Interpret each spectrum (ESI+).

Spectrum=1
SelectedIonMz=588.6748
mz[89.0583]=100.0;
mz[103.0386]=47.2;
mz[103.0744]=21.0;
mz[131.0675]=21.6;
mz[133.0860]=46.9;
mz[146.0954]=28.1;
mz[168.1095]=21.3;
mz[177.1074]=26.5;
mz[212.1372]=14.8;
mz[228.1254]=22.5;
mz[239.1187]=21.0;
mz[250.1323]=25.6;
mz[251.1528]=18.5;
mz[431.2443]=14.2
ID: Fragments with one fitting formula: 146.0954 C10H12N+, 133.0860 C6H13O3+, 103.0386 C4H7O3+. Often a marker: 133.0860 (polyethylene glycol unit); isomers are possible. No confident formula. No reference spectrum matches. Elutes at 237 s.

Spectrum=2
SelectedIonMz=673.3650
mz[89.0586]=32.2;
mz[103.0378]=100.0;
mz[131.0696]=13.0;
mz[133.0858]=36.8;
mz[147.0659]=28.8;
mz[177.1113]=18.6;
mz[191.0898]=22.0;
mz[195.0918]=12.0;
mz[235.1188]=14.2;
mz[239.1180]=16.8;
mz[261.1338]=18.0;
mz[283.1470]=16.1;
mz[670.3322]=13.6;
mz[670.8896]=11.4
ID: Assigned ions: 133.0858 C6H13O3+, 103.0378 C4H7O3+, 89.0586 C4H9O2+. Ion C30H57O16+, likely [M+H]+ of C30H56O16; structure open. Confidence 0.71. Elutes at 223 s.
Possible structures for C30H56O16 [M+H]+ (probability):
C=C(C)C(=O)OCCOCCOCCOCCOCCOCCOCCOCCOCCOCCOCCOCCOCC(=O)O, p=0.17
something else, p=0.83

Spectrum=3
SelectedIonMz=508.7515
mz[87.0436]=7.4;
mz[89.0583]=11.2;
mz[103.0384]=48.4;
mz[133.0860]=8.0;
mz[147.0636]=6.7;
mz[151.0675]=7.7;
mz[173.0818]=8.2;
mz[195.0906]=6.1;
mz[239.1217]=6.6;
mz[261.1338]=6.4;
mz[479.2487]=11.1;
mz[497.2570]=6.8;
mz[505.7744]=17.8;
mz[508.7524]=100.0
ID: Fragments with one fitting formula: 133.0860 C6H13O3+, 103.0384 C4H7O3+, 87.0436 C4H7O2+. Often a marker: 133.0860 (polyethylene glycol unit); isomers are possible. No confident formula. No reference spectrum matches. Elutes at 207 s.

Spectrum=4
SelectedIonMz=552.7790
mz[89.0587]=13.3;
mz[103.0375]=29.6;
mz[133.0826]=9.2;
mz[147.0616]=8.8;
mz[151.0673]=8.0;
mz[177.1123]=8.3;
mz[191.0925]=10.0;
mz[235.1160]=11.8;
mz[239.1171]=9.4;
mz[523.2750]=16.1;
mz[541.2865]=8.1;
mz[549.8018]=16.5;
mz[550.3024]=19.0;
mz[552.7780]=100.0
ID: Fragments with one fitting formula: 89.0587 C4H9O2+. Often a marker: 89.0587 (polyethylene glycol unit); isomers are possible. No confident formula. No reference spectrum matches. Elutes at 212 s.

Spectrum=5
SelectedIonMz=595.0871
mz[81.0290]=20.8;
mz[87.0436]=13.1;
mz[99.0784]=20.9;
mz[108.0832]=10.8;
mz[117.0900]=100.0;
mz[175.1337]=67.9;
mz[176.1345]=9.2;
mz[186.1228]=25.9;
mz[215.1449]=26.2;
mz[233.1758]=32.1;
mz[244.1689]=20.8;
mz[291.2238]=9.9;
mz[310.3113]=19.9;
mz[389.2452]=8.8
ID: Fragments with one fitting formula: 87.0436 C4H7O2+. No confident formula. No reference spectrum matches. Elutes at 551 s.

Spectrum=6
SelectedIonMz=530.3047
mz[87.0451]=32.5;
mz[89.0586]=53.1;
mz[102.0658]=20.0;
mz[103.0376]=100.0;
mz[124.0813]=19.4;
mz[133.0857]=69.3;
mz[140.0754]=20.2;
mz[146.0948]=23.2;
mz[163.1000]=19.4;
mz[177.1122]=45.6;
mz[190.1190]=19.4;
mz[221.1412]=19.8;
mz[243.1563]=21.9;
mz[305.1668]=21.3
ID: Fragments with one fitting formula: 102.0658 C3H8N3O+, 89.0586 C4H9O2+. Often a marker: 89.0586 (polyethylene glycol unit); isomers are possible. No confident formula. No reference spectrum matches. Elutes at 231 s.

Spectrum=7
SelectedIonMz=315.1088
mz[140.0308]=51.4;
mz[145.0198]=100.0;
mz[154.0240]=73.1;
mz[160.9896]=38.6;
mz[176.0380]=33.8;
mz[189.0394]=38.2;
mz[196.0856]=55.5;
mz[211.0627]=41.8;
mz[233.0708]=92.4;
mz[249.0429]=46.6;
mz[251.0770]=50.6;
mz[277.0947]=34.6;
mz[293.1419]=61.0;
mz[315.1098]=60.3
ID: No confident formula. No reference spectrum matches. Elutes at 177 s.

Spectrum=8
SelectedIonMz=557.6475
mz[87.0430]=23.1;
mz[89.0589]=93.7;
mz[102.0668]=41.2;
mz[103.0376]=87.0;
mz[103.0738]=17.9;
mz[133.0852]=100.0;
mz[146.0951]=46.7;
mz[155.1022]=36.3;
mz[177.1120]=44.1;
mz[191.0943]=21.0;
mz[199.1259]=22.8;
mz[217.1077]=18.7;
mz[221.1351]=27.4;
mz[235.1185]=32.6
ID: Fragments with one fitting formula: 89.0589 C4H9O2+, 87.0430 C4H7O2+. Often a marker: 89.0589 (polyethylene glycol unit); isomers are possible. No confident formula. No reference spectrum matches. Elutes at 233 s.

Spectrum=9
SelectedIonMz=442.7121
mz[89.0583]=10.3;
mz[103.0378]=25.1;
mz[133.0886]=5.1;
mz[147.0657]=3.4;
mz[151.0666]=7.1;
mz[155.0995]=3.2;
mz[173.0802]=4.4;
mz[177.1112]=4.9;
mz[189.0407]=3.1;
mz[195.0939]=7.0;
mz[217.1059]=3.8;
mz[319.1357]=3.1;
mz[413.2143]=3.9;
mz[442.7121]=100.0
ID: Fragments with one fitting formula: 103.0378 C4H7O3+. No confident formula. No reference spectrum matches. Elutes at 199 s.

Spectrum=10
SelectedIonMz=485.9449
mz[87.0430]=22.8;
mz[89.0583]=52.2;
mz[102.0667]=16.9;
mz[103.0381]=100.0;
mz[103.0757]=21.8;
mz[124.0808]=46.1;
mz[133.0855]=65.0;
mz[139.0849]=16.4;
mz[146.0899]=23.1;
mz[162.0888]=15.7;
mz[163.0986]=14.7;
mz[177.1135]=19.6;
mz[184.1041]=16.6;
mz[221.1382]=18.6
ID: Fragments with one fitting formula: 103.0757 C5H11O2+, 103.0381 C4H7O3+, 87.0430 C4H7O2+. No confident formula. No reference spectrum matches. Elutes at 228 s.

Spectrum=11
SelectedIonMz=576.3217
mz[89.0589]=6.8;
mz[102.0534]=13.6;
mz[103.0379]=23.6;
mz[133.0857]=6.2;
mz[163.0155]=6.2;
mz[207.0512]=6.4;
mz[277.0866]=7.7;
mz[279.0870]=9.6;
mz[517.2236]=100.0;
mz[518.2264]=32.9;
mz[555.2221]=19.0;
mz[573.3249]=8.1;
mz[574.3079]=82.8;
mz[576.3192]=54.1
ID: Fragments with one fitting formula: 103.0379 C4H7O3+, 89.0589 C4H9O2+. No confident formula. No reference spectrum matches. Elutes at 172 s.

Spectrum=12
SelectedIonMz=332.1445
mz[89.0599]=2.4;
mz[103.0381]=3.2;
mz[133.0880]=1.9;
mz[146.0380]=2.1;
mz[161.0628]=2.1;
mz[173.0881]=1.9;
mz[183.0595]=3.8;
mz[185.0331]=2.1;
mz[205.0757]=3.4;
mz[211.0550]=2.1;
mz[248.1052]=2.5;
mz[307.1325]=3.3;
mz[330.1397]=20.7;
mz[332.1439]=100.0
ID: Fragments with one fitting formula: 103.0381 C4H7O3+, 89.0599 C4H9O2+. No confident formula. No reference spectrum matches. Elutes at 180 s.

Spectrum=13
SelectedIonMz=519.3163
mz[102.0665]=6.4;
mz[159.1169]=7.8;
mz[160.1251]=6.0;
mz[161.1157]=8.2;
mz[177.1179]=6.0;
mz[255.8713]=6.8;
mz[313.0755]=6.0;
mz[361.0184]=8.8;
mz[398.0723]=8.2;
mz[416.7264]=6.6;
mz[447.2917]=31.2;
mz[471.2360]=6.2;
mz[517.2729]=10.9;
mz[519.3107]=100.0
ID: Fragments with one fitting formula: 159.1169 C12H15+. No confident formula. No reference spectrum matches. Elutes at 264 s.

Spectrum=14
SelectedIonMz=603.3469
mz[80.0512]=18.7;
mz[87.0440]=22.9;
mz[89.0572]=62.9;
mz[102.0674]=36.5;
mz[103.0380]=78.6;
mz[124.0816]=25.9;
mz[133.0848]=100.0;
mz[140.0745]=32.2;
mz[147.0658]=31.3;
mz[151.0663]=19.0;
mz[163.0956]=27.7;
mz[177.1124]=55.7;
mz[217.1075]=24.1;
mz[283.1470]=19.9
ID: Fragments with one fitting formula: 103.0380 C4H7O3+, 87.0440 C4H7O2+. No confident formula. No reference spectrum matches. Elutes at 237 s.

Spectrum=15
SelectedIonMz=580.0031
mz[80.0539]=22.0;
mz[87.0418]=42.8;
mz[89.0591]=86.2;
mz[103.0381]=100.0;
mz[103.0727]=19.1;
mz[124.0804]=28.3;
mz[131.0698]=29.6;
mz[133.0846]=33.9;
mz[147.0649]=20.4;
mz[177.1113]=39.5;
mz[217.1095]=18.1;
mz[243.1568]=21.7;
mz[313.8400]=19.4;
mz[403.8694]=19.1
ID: Fragments with one fitting formula: 103.0381 C4H7O3+, 89.0591 C4H9O2+. Often a marker: 89.0591 (polyethylene glycol unit); isomers are possible. No confident formula. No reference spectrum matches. Elutes at 236 s.

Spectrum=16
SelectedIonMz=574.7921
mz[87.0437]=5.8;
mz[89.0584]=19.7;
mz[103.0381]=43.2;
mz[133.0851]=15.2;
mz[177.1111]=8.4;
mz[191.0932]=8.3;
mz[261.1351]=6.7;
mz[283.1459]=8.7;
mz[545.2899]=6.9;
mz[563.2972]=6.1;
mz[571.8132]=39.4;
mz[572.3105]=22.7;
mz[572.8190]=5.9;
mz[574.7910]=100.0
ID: Fragments with one fitting formula: 103.0381 C4H7O3+, 87.0437 C4H7O2+. No confident formula. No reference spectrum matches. Elutes at 214 s.

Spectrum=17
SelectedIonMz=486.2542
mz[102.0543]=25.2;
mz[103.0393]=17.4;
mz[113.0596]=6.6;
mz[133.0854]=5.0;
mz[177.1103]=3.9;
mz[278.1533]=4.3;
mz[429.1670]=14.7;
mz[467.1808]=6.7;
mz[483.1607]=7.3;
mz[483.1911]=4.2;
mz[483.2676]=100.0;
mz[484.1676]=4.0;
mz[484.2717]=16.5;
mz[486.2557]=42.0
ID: Fragments with one fitting formula: 103.0393 C4H7O3+, 102.0543 C4H8NO2+. No confident formula. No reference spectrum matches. Elutes at 161 s.

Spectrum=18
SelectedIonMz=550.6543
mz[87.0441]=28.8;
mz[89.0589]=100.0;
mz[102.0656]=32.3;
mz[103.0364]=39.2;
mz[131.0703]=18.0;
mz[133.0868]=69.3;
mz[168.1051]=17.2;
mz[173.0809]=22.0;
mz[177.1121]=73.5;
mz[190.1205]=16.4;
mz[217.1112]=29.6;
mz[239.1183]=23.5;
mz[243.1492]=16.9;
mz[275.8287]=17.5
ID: Fragments with one fitting formula: 131.0703 C6H11O3+, 102.0656 C3H8N3O+, 89.0589 C4H9O2+, 87.0441 C4H7O2+. Often a marker: 89.0589 (polyethylene glycol unit); isomers are possible. No confident formula. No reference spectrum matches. Elutes at 233 s.

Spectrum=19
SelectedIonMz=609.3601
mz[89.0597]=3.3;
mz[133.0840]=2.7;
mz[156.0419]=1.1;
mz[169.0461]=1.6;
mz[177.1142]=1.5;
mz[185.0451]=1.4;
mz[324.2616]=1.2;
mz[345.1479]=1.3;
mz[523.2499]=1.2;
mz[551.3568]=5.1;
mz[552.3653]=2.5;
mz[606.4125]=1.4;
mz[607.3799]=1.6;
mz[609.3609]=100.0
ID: Fragment formulas: 169.0461 C6H10NaO4+, 89.0597 C4H9O2+. Ion formula probably C31H54NaO10+. Confidence 0.57. Elutes at 382 s.

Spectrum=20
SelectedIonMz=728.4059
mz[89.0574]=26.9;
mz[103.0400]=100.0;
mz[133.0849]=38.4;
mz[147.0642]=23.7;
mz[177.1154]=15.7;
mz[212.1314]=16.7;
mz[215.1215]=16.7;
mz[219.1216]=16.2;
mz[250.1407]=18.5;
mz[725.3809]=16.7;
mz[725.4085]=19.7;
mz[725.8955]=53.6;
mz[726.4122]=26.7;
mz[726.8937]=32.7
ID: No confident formula. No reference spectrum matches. Elutes at 227 s.

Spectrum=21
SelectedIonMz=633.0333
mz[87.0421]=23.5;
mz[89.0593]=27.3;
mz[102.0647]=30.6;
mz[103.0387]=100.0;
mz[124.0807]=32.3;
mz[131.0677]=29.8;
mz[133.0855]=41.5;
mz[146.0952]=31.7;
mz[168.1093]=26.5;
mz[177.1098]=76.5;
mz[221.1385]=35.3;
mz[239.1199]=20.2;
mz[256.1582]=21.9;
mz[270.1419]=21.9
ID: Fragments with one fitting formula: 103.0387 C4H7O3+, 89.0593 C4H9O2+. Often a marker: 89.0593 (polyethylene glycol unit); isomers are possible. No confident formula. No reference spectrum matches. Elutes at 240 s.

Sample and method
Organism or sample type: Homo sapiens
MS platform: maXis impact HD
Method: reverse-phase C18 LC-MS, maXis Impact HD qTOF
Extract: 90% ethanol-water
Material: stool (fecal swab)
Title: American Gut Phase 1 - Metabolomics
MassIVE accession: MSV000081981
